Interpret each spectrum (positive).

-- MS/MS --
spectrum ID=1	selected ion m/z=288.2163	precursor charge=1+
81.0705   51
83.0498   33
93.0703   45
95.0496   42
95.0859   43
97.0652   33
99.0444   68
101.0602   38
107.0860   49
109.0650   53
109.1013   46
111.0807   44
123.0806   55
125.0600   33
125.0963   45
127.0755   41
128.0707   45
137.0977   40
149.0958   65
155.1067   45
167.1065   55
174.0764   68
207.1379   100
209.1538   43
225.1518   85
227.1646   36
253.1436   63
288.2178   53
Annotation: Ion formula probably C15H30NO4+. tR 2.7 min.
Peaks:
  288.2178 = precursor
  227.1646 = C13H23O3+ (C2H7NO lost)
  209.1538 = C13H21O2+ (C2H9NO2 lost)
  207.1379 = C13H19O2+ (C2H11NO2 lost)
  174.0764 = C7H12NO4+ (C8H18 lost)
  155.1067 = C9H15O2+ (C6H15NO2 lost)
  128.0707 = C6H10NO2+ (C9H20O2 lost)
  127.0755 = C7H11O2+ (C8H19NO2 lost)
  125.0600 = C7H9O2+ (C8H21NO2 lost)
  111.0807 = C7H11O+ (C8H19NO3 lost)
  109.1013 = C8H13+ (C7H17NO4 lost)
  109.0650 = C7H9O+ (C8H21NO3 lost)
  107.0860 = C8H11+ (C7H19NO4 lost)
  101.0602 = C5H9O2+ (C10H21NO2 lost)
  99.0444 = C5H7O2+ (C10H23NO2 lost)
  97.0652 = C6H9O+ (C9H21NO3 lost)
  95.0859 = C7H11+ (C8H19NO4 lost)
  95.0496 = C6H7O+ (C9H23NO3 lost)
  93.0703 = C7H9+ (C8H21NO4 lost)
  83.0498 = C5H7O+
  81.0705 = C6H9+
Structure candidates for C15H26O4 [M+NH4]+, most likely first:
  CC1(O)CCC2(O)C(C)(C)CCC(=O)C2(C)C1CO 0.14
  not listed 0.86

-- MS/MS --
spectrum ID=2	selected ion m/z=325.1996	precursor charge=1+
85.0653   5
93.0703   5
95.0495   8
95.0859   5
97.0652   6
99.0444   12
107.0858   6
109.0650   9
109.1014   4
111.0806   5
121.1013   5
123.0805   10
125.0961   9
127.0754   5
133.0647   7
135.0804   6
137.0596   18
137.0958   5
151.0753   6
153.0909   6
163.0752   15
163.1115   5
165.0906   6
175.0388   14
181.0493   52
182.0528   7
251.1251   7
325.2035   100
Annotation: Ranked ion formulas (unconfirmed): C18H29O5+ (score 0.53, explains 91%). Under C18H29O5+: fragment formulas: 181.0493 C9H9O4+, 175.0388 C10H7O3+, 165.0906 C10H13O2+, 163.1115 C11H15O+, 163.0752 C10H11O2+, 151.0753 C9H11O2+, 137.0958 C9H13O+, 137.0596 C8H9O2+, 133.0647 C9H9O+, 127.0754 C7H11O2+, 111.0806 C7H11O+, 109.1014 C8H13+, 109.0650 C7H9O+, 107.0858 C8H11+, 99.0444 C5H7O2+, 97.0652 C6H9O+, 95.0859 C7H11+, 95.0495 C6H7O+, 93.0703 C7H9+, 85.0653 C5H9O+. tR 2.6 min.

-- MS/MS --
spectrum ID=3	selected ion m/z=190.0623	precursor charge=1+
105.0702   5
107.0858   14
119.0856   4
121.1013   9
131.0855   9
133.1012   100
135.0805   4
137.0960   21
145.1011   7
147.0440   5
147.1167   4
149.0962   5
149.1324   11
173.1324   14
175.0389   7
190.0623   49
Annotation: Small ions: 107.0858 C8H11+. tR 2.7 min.

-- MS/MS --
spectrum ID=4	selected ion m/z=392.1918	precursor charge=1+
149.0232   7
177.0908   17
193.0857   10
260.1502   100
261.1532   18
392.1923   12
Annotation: Probably not a sample metabolite as such: magnesium adduct ion, MgC16H33N2O5Cl+. tR 2.6 min.

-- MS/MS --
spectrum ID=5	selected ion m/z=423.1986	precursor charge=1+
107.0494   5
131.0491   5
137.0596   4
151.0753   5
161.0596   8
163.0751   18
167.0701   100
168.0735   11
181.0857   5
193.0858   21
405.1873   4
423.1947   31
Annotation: [M+H]+ of C22H30O8; best candidate, uncertain: 5,5'-Dimethoxysecoisolariciresinol, COc1cc(CC(CO)C(CO)Cc2cc(OC)c(O)c(OC)c2)cc(OC)c1O. Likely class: Dibenzylbutane lignans. tR 2.6 min.
Peaks:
  193.0858 = C11H13O3+
  181.0857 = C10H13O3+
  167.0701 = C9H11O3+
  163.0751 = C10H11O2+
  161.0596 = C10H9O2+
  151.0753 = C9H11O2+
  137.0596 = C8H9O2+
  131.0491 = C9H7O+
  107.0494 = C7H7O+
Structure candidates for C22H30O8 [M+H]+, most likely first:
  5,5'-Dimethoxysecoisolariciresinol, COc1cc(CC(CO)C(CO)Cc2cc(OC)c(O)c(OC)c2)cc(OC)c1O 0.55
  COc1cc(CC(O)C(O)CC(O)CCc2cc(OC)c(O)c(OC)c2)ccc1O 0.04
  not listed 0.41

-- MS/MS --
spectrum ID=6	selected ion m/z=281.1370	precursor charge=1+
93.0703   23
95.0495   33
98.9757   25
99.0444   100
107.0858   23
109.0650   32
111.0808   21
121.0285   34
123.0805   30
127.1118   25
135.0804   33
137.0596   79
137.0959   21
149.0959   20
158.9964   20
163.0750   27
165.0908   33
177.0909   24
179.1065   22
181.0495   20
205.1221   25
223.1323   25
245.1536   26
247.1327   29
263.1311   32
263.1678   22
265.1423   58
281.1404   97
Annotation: Small ions: 127.1118 C8H15O+, 111.0808 C7H11O+, 109.0650 C7H9O+, 107.0858 C8H11+, 99.0444 C5H7O2+, 95.0495 C6H7O+, 93.0703 C7H9+. Ranked ion formulas (unconfirmed): C15H21O5+ (score 0.24, explains 87%). tR 2.6 min.

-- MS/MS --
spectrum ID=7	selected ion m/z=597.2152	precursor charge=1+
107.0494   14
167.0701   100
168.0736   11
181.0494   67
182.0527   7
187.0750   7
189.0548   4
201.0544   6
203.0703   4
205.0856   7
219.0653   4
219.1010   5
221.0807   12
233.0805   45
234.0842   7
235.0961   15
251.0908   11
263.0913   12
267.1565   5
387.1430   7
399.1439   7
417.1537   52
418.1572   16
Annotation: Tentatively COc1cc(C(=O)C2COC(c3cc(OC)c(OC4OC(CO)C(O)C(O)C4O)c(OC)c3)C2CO)cc(OC)c1O or a related isomer (C28H36O14, [M+H]+). Likely class: Lignan glycosides. tR 2.6 min.
Peaks:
  417.1537 = C22H25O8+ (C6H12O6 lost)
  399.1439 = C22H23O7+ (C6H14O7 lost)
  387.1430 = C21H23O7+
  263.0913 = C14H15O5+
  251.0908 = C13H15O5+
  235.0961 = C13H15O4+
  233.0805 = C13H13O4+
  221.0807 = C12H13O4+
  219.1010 = C13H15O3+
  219.0653 = C12H11O4+
  205.0856 = C12H13O3+
  203.0703 = C12H11O3+
  201.0544 = C12H9O3+
  189.0548 = C11H9O3+
  187.0750 = C12H11O2+
  181.0494 = C9H9O4+
  167.0701 = C9H11O3+
  107.0494 = C7H7O+

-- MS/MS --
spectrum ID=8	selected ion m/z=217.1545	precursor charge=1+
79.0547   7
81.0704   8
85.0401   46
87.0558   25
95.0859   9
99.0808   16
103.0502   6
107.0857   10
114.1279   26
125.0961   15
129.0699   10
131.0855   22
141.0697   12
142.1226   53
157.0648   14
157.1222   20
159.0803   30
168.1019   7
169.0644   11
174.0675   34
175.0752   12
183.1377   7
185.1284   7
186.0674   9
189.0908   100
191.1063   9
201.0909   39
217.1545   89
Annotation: Ion formula probably C10H21N2O3+. A better scan would help confirm this. tR 2.6 min.

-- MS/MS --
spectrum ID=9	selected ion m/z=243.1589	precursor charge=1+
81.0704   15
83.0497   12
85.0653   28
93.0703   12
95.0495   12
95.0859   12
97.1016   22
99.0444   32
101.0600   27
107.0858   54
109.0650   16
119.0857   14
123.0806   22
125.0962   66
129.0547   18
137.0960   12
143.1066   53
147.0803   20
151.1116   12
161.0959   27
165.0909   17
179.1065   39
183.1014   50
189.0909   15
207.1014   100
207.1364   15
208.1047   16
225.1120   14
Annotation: C13H23O4+; most likely C13H22O4 as [M+H]+. No structure assigned. tR 2.5 min.
Peaks:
  183.1014 = C10H15O3+ (C3H8O lost)
  179.1065 = C11H15O2+ (C2H8O2 lost)
  165.0909 = C10H13O2+ (C3H10O2 lost)
  161.0959 = C11H13O+ (C2H10O3 lost)
  151.1116 = C10H15O+ (C3H8O3 lost)
  147.0803 = C10H11O+ (C3H12O3 lost)
  143.1066 = C8H15O2+ (C5H8O2 lost)
  137.0960 = C9H13O+ (C4H10O3 lost)
  129.0547 = C6H9O3+ (C7H14O lost)
  119.0857 = C9H11+ (C4H12O4 lost)
  109.0650 = C7H9O+ (C6H14O3 lost)
  107.0858 = C8H11+ (C5H12O4 lost)
  101.0600 = C5H9O2+ (C8H14O2 lost)
  99.0444 = C5H7O2+ (C8H16O2 lost)
  97.1016 = C7H13+ (C6H10O4 lost)
  95.0859 = C7H11+ (C6H12O4 lost)
  95.0495 = C6H7O+ (C7H16O3 lost)
  93.0703 = C7H9+ (C6H14O4 lost)
  85.0653 = C5H9O+ (C8H14O3 lost)
  83.0497 = C5H7O+ (C8H16O3 lost)
  81.0704 = C6H9+ (C7H14O4 lost)

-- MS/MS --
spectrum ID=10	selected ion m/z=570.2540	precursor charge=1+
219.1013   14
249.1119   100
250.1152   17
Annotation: C27H40NO12+; most likely C27H36O12 as [M+NH4]+. No structure assigned. Likely class: Lignan glycosides. tR 2.5 min.
Peaks:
  249.1119 = C14H17O4+
  219.1013 = C13H15O3+
Structure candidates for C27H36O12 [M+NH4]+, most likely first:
  Lyoniside, COc1cc(C2c3c(cc(OC)c(O)c3OC)CC(CO)C2COC2OCC(O)C(O)C2O)cc(OC)c1O 0.30
  not listed 0.70

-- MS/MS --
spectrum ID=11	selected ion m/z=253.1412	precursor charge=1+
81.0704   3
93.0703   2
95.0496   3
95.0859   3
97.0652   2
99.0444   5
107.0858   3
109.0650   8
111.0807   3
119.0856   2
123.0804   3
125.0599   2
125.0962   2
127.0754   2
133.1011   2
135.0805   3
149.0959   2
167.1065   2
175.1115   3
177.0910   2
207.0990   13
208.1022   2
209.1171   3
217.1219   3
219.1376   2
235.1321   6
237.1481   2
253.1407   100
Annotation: Ion formula probably C12H22NaO4+. This spectrum alone may not be enough to confirm it. tR 2.7 min.
Peaks:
  253.1407 = precursor
  207.0990 = C10H16NaO3+ (C2H6O lost)
  175.1115 = C12H15O+ (H7NaO3 lost)
  167.1065 = C10H15O2+ (C2H7NaO2 lost)
  127.0754 = C7H11O2+ (C5H11NaO2 lost)
  125.0599 = C7H9O2+ (C5H13NaO2 lost)
  119.0856 = C9H11+ (C3H11NaO4 lost)
  111.0807 = C7H11O+ (C5H11NaO3 lost)
  109.0650 = C7H9O+ (C5H13NaO3 lost)
  107.0858 = C8H11+ (C4H11NaO4 lost)
  99.0444 = C5H7O2+ (C7H15NaO2 lost)
  97.0652 = C6H9O+ (C6H13NaO3 lost)
  95.0859 = C7H11+ (C5H11NaO4 lost)
  95.0496 = C6H7O+ (C6H15NaO3 lost)
  93.0703 = C7H9+ (C5H13NaO4 lost)
  81.0704 = C6H9+ (C6H13NaO4 lost)

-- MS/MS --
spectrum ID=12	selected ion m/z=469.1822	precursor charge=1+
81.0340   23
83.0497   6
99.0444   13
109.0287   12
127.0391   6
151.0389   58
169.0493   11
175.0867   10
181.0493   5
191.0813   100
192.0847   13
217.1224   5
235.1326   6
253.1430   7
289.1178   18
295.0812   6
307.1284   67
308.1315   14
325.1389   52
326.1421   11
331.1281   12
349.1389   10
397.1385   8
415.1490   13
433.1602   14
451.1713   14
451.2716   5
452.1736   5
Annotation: Losses from the precursor: H2O to 451.1713, 2 H2O to 433.1602, C6H10O5 to 307.1284, C6H12O6 to 289.1178. Small ions: 127.0391 C6H7O3+, 109.0287 C6H5O2+, 99.0444 C5H7O2+, 83.0497 C5H7O+, 81.0340 C5H5O+. Ranked ion formulas (unconfirmed): C22H33N2O5S2+ (score 0.28, explains 100%). tR 2.5 min.

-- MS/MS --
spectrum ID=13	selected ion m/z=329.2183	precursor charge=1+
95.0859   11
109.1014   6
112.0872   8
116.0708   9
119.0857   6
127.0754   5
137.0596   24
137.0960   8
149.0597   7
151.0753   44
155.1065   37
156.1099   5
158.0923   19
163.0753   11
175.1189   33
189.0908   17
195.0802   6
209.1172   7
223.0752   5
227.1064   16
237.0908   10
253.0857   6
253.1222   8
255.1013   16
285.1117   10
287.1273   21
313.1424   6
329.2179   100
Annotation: C15H29N4O4+; most likely C15H28N4O4 as [M+H]+. No structure assigned. Likely class: Carboxylic acids and derivatives. A better scan would help confirm this. tR 2.5 min.
Peaks:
  329.2179 = precursor
  209.1172 = C12H17O3+ (C3H12N4O lost)
  189.0908 = C12H13O2+ (C3H16N4O2 lost)
  175.1189 = C6H15N4O2+ (C9H14O2 lost)
  163.0753 = C10H11O2+ (C5H18N4O2 lost)
  158.0923 = C6H12N3O2+ (C9H17NO2 lost)
  155.1065 = C9H15O2+ (C6H14N4O2 lost)
  151.0753 = C9H11O2+ (C6H18N4O2 lost)
  149.0597 = C9H9O2+ (C6H20N4O2 lost)
  137.0960 = C9H13O+ (C6H16N4O3 lost)
  137.0596 = C8H9O2+ (C7H20N4O2 lost)
  127.0754 = C7H11O2+
  119.0857 = C9H11+
  116.0708 = C5H10NO2+
  112.0872 = C5H10N3+
  109.1014 = C8H13+
  95.0859 = C7H11+

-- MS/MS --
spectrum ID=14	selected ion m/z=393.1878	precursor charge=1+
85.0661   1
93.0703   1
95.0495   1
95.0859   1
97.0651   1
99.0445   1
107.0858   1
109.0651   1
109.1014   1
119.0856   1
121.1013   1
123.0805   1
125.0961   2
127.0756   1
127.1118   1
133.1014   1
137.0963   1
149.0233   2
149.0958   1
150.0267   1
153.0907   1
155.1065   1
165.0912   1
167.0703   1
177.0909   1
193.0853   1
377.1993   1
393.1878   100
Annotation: Ion formula probably C19H30NaO7+. A better scan would help confirm this. tR 2.6 min.
Peaks:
  393.1878 = precursor
  193.0853 = C11H13O3+
  177.0909 = C11H13O2+
  167.0703 = C9H11O3+
  165.0912 = C10H13O2+
  155.1065 = C9H15O2+
  149.0233 = C8H5O3+
  137.0963 = C9H13O+
  127.1118 = C8H15O+
  127.0756 = C7H11O2+
  119.0856 = C9H11+
  109.1014 = C8H13+
  109.0651 = C7H9O+
  107.0858 = C8H11+
  99.0445 = C5H7O2+
  97.0651 = C6H9O+
  95.0859 = C7H11+
  95.0495 = C6H7O+
  93.0703 = C7H9+

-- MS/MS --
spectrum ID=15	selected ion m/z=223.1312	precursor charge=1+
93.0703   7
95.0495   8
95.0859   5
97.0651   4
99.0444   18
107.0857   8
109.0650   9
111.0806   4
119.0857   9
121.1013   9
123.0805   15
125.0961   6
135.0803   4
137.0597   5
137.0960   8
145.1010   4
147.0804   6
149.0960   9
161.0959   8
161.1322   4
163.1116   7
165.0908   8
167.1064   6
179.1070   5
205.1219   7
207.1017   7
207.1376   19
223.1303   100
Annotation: Losses from the precursor: H2O to 205.1219. Small ions: 161.1322 C12H17+, 145.1010 C11H13+, 119.0857 C9H11+, 111.0806 C7H11O+, 109.0650 C7H9O+, 107.0857 C8H11+, 99.0444 C5H7O2+, 97.0651 C6H9O+, 95.0859 C7H11+. tR 2.6 min.

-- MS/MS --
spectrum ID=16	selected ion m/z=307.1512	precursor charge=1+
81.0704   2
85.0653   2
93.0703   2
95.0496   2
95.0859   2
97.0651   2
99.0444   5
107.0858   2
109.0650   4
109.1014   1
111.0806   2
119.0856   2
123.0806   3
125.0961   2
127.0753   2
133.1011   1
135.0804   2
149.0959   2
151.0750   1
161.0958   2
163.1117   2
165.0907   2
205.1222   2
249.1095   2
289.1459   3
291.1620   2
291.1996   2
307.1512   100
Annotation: C15H24NaO5+; most likely C15H24O5 as [M+Na]+. No structure assigned. tR 2.7 min.
Peaks:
  307.1512 = precursor
  249.1095 = C12H18NaO4+ (C3H6O lost)
  205.1222 = C13H17O2+ (C2H7NaO3 lost)
  165.0907 = C10H13O2+ (C5H11NaO3 lost)
  163.1117 = C11H15O+ (C4H9NaO4 lost)
  161.0958 = C11H13O+ (C4H11NaO4 lost)
  151.0750 = C9H11O2+ (C6H13NaO3 lost)
  127.0753 = C7H11O2+ (C8H13NaO3 lost)
  119.0856 = C9H11+ (C6H13NaO5 lost)
  111.0806 = C7H11O+ (C8H13NaO4 lost)
  109.1014 = C8H13+ (C7H11NaO5 lost)
  109.0650 = C7H9O+ (C8H15NaO4 lost)
  107.0858 = C8H11+
  99.0444 = C5H7O2+
  97.0651 = C6H9O+
  95.0859 = C7H11+
  95.0496 = C6H7O+
  93.0703 = C7H9+
  85.0653 = C5H9O+
  81.0704 = C6H9+

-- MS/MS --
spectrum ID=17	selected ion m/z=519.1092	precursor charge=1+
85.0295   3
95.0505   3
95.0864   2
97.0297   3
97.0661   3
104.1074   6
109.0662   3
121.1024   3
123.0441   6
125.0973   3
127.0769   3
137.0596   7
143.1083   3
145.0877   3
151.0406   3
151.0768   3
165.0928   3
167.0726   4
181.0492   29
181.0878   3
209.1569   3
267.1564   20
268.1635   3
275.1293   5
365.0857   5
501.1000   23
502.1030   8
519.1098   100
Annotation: C22H24NaO13+; most likely C22H24O13 as [M+Na]+. No structure assigned. tR 2.6 min.
Peaks:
  519.1098 = precursor
  501.1000 = C22H22NaO12+ (H2O lost)
  275.1293 = C16H19O4+
  181.0492 = C9H9O4+
  137.0596 = C8H9O2+
  123.0441 = C7H7O2+
  95.0864 = C7H11+
Structure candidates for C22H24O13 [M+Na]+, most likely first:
  COc1cc(C(=O)OCC2OC(Oc3ccc(O)c(C(=O)O)c3)C(O)C(O)C2O)cc(OC)c1O 0.30
  not listed 0.70

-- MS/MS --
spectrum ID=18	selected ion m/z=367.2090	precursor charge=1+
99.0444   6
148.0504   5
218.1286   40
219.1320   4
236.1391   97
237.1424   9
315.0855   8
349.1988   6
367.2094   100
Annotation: Tentatively delta14-9-PhytoF, CCC(O)C=CC(O)C1CC(O)C(CCCCCCCC(=O)O)O1 or a related isomer (C18H32O6, [M+Na]+). A better scan would help confirm this. tR 2.7 min.
Peaks:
  367.2094 = precursor
  349.1988 = C18H30NaO5+ (H2O lost)
  99.0444 = C5H7O2+
Structure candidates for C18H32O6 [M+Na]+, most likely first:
  delta14-9-PhytoF, CCC(O)C=CC(O)C1CC(O)C(CCCCCCCC(=O)O)O1 0.13
  delta10-13-PhytoF, CCC1OC(C(O)C=CC(O)CCCCCCCC(=O)O)CC1O 0.06
  delta14-10-PhytoF, CCC(O)C=CC1OC(C(O)CCCCCCCC(=O)O)CC1O 0.06
  FA 18:2+4O, CCC(O)C1CC(O)C(C=CC(O)CCCCCCCC(=O)O)O1 0.05
  CCC(O)C1CC(O)C(CC=CCC(O)CCCCCC(=O)O)O1 0.04
  not listed 0.66

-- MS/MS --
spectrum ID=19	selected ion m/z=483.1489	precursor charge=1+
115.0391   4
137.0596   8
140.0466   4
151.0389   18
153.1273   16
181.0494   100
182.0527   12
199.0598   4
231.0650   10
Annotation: Tentatively 4-Hydroxy-2-methoxyphenol 1-O-(6-O-syringoyl)glucoside, COc1cc(O)ccc1OC1OC(COC(=O)c2cc(OC)c(O)c(OC)c2)C(O)C(O)C1O or a related isomer (C22H26O12, [M+H]+). Likely class: Tannins. tR 2.6 min.
Peaks:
  231.0650 = C13H11O4+
  199.0598 = C9H11O5+
  181.0494 = C9H9O4+
  153.1273 = C10H17O+
  151.0389 = C8H7O3+
  137.0596 = C8H9O2+
  115.0391 = C5H7O3+
Structure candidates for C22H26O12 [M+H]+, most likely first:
  COc1cc(OC2OC(COC(=O)c3cc(OC)c(O)c(OC)c3)C(O)C(O)C2O)ccc1O 0.13
  4-Hydroxy-2-methoxyphenol 1-O-(6-O-syringoyl)glucoside, COc1cc(O)ccc1OC1OC(COC(=O)c2cc(OC)c(O)c(OC)c2)C(O)C(O)C1O 0.07
  not listed 0.80

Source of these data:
Listed for the study as a whole: Homo sapiens, environmental samples
Mass spectrometer: Orbitrap (Q-Exactive)
Preparation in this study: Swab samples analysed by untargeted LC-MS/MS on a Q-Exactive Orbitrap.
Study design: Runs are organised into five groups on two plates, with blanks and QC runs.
Sample: material: swab
